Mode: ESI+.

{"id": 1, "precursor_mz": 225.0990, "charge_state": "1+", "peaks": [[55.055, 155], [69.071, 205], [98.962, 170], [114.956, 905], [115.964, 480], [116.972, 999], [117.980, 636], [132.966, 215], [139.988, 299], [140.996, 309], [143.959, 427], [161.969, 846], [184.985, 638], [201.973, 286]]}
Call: Likely inorganic or metal-containing ion. A better scan would help confirm this. Retention 543 s.

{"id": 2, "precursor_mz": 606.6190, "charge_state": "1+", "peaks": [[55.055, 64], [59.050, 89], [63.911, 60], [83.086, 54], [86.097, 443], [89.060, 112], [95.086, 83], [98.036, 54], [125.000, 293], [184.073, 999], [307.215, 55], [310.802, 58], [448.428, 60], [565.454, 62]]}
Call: Low-mass fragments fit 95.086 C7H11+, 89.060 C4H9O2+, 86.097 C5H12N+, 83.086 C6H11+, 59.050 C3H7O+, 55.055 C4H7+. Retention 542 s.

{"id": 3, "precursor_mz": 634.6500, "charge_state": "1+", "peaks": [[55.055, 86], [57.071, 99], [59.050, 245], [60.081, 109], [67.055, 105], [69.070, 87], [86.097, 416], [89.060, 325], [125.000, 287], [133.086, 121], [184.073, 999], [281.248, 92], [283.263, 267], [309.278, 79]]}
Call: Low-mass fragments fit 89.060 C4H9O2+, 86.097 C5H12N+, 69.070 C5H9+, 67.055 C5H7+, 60.081 C3H10N+, 59.050 C3H7O+, 57.071 C4H9+, 55.055 C4H7+. Often a marker: 89.060 (polyethylene glycol unit); isomers are possible. Retention 545 s.

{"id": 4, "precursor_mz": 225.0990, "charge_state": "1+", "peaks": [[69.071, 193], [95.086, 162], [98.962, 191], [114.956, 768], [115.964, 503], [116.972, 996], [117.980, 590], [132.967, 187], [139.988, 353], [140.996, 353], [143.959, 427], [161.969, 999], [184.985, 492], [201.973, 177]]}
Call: Likely inorganic or metal-containing ion. A better scan would help confirm this. Retention 544 s.

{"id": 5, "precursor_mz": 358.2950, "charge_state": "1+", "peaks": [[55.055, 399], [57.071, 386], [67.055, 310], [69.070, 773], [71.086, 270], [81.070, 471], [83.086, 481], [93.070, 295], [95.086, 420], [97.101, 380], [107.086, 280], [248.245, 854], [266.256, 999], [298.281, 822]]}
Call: Composition C20H40NO4+; not identified further. A better scan would help confirm this. Retention 544 s.
Peak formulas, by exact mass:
107.086 C8H11+
97.101 C7H13+
95.086 C7H11+
93.070 C7H9+
83.086 C6H11+
81.070 C6H9+
71.086 C5H11+
69.070 C5H9+
67.055 C5H7+
57.071 C4H9+
55.055 C4H7+

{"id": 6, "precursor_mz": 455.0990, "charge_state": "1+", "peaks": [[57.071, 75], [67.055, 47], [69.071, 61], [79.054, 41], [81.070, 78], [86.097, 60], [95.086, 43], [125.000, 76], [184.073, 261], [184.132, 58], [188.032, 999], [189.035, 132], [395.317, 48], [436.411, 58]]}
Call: Low-mass fragments fit 86.097 C5H12N+, 81.070 C6H9+, 69.071 C5H9+, 57.071 C4H9+. Retention 545 s.

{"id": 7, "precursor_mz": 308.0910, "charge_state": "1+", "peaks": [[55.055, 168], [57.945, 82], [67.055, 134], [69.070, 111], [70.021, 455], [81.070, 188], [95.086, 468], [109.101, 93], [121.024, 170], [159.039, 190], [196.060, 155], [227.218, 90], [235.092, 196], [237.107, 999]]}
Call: Tentative composition C18H14NO4+. A better scan would help confirm this. Some main peaks are unassigned, so the spectrum may be mixed. Retention 544 s.

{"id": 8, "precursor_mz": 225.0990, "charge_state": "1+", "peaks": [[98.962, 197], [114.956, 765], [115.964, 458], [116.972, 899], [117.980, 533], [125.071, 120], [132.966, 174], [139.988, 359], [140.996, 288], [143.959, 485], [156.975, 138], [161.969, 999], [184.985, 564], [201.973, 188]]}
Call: Likely inorganic or metal-containing ion. A better scan would help confirm this. Retention 545 s.

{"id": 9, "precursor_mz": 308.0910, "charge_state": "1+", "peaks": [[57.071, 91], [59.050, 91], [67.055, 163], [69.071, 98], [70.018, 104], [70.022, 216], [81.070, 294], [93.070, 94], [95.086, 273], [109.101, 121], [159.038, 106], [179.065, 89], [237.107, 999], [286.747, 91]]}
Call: Tentative composition C18H14NO4+. A better scan would help confirm this. Some main peaks are unassigned, so the spectrum may be mixed. Retention 543 s.

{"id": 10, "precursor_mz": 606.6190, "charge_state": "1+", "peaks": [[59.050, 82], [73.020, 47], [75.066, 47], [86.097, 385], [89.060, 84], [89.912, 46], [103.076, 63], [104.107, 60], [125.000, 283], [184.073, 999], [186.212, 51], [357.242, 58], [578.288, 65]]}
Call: Low-mass fragments fit 104.107 C5H14NO+, 89.060 C4H9O2+, 86.097 C5H12N+, 59.050 C3H7O+. Retention 543 s.

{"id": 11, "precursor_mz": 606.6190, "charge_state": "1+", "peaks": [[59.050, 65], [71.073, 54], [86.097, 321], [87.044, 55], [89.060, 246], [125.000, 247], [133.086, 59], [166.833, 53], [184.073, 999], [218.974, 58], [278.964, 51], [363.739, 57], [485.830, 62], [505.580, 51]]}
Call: Low-mass fragments fit 89.060 C4H9O2+, 87.044 C4H7O2+, 86.097 C5H12N+, 59.050 C3H7O+. Often a marker: 89.060 (polyethylene glycol unit); isomers are possible. Retention 545 s.

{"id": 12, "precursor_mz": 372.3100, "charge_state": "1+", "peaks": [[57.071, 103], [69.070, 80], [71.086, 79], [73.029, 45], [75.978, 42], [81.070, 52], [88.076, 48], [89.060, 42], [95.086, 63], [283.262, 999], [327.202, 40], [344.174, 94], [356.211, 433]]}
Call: Tentative composition C21H42NO4+. A better scan would help confirm this. Retention 543 s.
Peak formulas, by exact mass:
283.262 C18H35O2+ loss of C3H7NO2
95.086 C7H11+
88.076 C4H10NO+
81.070 C6H9+
73.029 C3H5O2+
71.086 C5H11+
69.070 C5H9+
57.071 C4H9+

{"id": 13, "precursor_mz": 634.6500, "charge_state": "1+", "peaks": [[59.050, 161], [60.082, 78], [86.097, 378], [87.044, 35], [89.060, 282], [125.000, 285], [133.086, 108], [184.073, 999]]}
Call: Low-mass fragments fit 89.060 C4H9O2+, 86.097 C5H12N+, 60.082 C3H10N+, 59.050 C3H7O+. Often a marker: 89.060 (polyethylene glycol unit); isomers are possible. Retention 542 s.

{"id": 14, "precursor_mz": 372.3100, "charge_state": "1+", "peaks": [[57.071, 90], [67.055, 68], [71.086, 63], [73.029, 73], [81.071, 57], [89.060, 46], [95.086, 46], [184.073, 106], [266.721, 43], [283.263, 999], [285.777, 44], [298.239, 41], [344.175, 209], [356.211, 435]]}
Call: Tentative composition C21H42NO4+. Retention 544 s.
Peak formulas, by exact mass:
298.239 C17H32NO3+ loss of C4H10O
283.263 C18H35O2+ loss of C3H7NO2
95.086 C7H11+
81.071 C6H9+
73.029 C3H5O2+
71.086 C5H11+
67.055 C5H7+
57.071 C4H9+

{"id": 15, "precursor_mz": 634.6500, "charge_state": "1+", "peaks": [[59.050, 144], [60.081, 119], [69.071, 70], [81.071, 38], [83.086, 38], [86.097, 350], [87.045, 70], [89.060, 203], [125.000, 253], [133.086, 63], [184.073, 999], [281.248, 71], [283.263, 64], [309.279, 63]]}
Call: Low-mass fragments fit 89.060 C4H9O2+, 87.045 C4H7O2+, 86.097 C5H12N+, 69.071 C5H9+, 60.081 C3H10N+, 59.050 C3H7O+. Often a marker: 89.060 (polyethylene glycol unit); isomers are possible. Retention 544 s.

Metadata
Source: Papio
MS platform: Q Exactive
Preparation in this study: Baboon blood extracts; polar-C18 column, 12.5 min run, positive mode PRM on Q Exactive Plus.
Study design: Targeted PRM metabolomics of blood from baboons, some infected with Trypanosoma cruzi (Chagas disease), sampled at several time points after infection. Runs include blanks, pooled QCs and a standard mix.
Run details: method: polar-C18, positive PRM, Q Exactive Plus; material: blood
Dataset: Massive UTEP BB Pos PRM 04192019
Accession: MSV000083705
